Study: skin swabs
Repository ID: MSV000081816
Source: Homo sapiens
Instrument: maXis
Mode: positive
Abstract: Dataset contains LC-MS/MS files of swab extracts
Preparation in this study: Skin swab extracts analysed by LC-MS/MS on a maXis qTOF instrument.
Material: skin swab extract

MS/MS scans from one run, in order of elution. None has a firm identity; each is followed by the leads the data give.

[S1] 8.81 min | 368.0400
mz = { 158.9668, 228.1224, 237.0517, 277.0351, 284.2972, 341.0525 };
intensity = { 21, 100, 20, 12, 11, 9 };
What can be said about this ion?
Formula: undetermined. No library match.

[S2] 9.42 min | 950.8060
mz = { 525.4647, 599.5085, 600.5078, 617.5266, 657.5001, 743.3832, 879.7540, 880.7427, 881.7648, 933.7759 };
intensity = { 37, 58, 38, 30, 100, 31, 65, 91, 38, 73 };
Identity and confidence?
Best ion formula, uncertain: C57H108NO9+. This ion alone may not settle the call. Estimated probability 0.69.
Peaks:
933.7759 = C57H105O9+ loss of NH3
880.7427 = C56H98NO6+ loss of CH10O3
657.5001 = C37H69O9+

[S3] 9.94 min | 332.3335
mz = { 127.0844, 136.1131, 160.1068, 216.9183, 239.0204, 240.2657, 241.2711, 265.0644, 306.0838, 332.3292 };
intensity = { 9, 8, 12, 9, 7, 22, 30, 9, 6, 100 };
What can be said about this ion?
Precursor loses C3H9NO2 to 241.2711. Fragments with one fitting formula: 136.1131 C9H14N+. Formula: undetermined. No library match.
